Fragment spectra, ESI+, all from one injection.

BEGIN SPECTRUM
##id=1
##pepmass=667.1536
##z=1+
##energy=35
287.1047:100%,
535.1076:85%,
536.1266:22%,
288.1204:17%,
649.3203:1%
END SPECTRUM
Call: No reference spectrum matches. Candidate ion formulas, none certain: C28H32N2O15P+ (score 0.08, explains 96%). Eluted at 46.1 min.

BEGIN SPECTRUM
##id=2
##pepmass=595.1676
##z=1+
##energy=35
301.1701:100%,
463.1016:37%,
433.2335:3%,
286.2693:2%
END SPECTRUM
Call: Composition C27H31O15+; not identified further. A better scan would help confirm this. Much of the strong signal is not assigned to this ion. Eluted at 46.1 min.

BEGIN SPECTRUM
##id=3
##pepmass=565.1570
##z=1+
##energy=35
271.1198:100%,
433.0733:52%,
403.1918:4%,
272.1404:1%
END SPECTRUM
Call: Ion formula probably C26H29O14+. A better scan would help confirm this. Eluted at 46.1 min.

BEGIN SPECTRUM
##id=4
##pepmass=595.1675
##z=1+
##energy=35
301.1285:100% [C14H21O7+],
463.0652:37% [C24H15O10+ loss of C3H16O5],
433.2905:3%,
286.1525:2%
END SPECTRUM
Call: Composition C27H31O15+; not identified further. A better scan would help confirm this. Estimated probability 0.93. Eluted at 46.2 min.

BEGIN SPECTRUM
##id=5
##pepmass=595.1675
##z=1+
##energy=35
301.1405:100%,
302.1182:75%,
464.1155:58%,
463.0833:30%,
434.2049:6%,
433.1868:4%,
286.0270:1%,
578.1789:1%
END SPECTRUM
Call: Ion formula probably C27H31O15+. A better scan would help confirm this. Eluted at 46.2 min.

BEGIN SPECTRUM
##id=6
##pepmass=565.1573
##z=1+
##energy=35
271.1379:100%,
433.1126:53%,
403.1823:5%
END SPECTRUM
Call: Ion formula probably C26H29O14+. A better scan would help confirm this. Eluted at 46.2 min.

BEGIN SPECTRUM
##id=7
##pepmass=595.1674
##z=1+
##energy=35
301.1638:100% [C15H25O6+],
463.1037:44% [C25H19O9+ loss of C2H12O6],
433.2485:5%,
286.1864:1%,
302.2762:1%
END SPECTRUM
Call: Ion formula probably C27H31O15+. A better scan would help confirm this. Estimated probability 0.87. Eluted at 46.2 min.

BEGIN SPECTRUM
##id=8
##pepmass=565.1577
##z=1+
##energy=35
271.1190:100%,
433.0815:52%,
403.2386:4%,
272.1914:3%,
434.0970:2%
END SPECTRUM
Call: Ion formula probably C26H29O14+. A better scan would help confirm this. Eluted at 46.2 min.

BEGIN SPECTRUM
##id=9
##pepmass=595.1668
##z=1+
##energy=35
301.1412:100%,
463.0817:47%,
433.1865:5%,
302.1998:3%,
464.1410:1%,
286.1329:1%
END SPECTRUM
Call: Ion formula probably C27H31O15+. A better scan would help confirm this. Eluted at 46.3 min.

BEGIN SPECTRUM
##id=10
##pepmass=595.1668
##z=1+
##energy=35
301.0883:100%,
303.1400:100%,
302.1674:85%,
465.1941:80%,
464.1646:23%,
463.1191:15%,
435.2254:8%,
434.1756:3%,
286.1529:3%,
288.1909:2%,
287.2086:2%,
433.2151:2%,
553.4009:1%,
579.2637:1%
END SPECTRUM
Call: Ion formula probably C27H31O15+. A better scan would help confirm this. Eluted at 46.3 min.

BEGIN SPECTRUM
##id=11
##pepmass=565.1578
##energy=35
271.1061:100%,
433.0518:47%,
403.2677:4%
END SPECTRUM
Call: Ion formula probably C26H29O14+. A better scan would help confirm this. Much of the strong signal is not assigned to this ion. Eluted at 46.5 min.

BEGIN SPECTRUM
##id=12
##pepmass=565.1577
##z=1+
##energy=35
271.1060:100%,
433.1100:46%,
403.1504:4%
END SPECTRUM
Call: Ion formula probably C26H29O14+. A better scan would help confirm this. Much of the strong signal is not assigned to this ion. Eluted at 46.5 min.

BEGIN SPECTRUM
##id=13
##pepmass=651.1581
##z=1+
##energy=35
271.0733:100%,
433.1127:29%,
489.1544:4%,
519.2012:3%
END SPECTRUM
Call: Ion formula probably C29H31O17+. A better scan would help confirm this. Eluted at 46.5 min.

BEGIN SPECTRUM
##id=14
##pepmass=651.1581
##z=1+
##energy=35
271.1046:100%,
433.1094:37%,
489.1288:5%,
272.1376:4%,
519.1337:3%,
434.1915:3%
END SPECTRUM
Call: Ion formula probably C29H31O17+. A better scan would help confirm this. Eluted at 46.5 min.

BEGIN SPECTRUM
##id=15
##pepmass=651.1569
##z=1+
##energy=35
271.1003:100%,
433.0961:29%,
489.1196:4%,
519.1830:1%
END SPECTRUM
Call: Ion formula probably C29H31O17+. A better scan would help confirm this. Eluted at 46.6 min.

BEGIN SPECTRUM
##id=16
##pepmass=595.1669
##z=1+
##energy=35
301.1275:100% [C14H21O7+],
463.0934:38%,
433.1909:3%,
286.2058:2%
END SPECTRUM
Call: Ion formula probably C27H31O15+. A better scan would help confirm this. Estimated probability 0.74. Eluted at 46.6 min.

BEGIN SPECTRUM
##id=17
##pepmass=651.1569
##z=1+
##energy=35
271.0967:100% [C16H15O4+],
433.1186:36%,
489.1357:5%,
519.1802:2%,
565.0880:1%
END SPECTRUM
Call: Ion formula probably C29H31O17+. A better scan would help confirm this. Estimated probability 0.79. Eluted at 46.6 min.
Chance of each structure: O=C(O)CC(=O)OCC1OC(Oc2cc3c(O)cc(O)cc3[o+]c2-c2ccc(O)cc2)C(OC2OCC(O)C(O)C2O)C(O)C1O as [M]+, p=11%; Malonylapiin, O=C(O)CC(=O)OCC1OC(Oc2cc(O)c3c(=O)cc(-c4ccc(O)cc4)oc3c2)C(OC2OCC(O)(CO)C2O)C(O)C1O as [M+H]+, p=4%; something else, p=85%

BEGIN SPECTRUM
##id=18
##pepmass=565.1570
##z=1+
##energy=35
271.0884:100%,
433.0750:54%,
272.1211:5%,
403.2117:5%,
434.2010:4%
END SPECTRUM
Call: Ion formula probably C26H29O14+. A better scan would help confirm this. Much of the strong signal is not assigned to this ion. Eluted at 46.6 min.

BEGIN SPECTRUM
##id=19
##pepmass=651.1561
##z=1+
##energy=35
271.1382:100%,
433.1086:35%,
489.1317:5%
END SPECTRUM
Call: Ion formula probably C29H31O17+. A better scan would help confirm this. Eluted at 46.6 min.

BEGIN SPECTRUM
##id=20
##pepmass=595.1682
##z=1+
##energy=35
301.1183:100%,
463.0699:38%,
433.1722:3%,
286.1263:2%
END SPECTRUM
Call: Ion formula probably C27H31O15+. A better scan would help confirm this. Much of the strong signal is not assigned to this ion. Eluted at 46.6 min.

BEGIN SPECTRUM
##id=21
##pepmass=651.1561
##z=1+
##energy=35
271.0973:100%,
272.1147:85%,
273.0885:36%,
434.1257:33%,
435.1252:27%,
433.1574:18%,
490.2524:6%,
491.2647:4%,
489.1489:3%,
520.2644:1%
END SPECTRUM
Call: Ion formula probably C29H31O17+. A better scan would help confirm this. Eluted at 46.6 min.

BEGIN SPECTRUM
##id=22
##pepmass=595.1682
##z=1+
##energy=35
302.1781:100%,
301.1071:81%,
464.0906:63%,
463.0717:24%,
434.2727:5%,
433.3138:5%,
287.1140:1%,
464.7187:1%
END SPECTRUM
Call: Ion formula probably C27H31O15+. A better scan would help confirm this. Eluted at 46.6 min.

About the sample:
Listed for the study as a whole: Petroselinum crispum, blank sample
Acquired on: LTQ-FT (Thermo Fisher Scientific)
Run details: treatment: cultivation shelf grown, 34S labeled; tissue: root; organism: Petroselinum crispum; cultivar: Paramount
Data set: LC-MS analysis of parsley
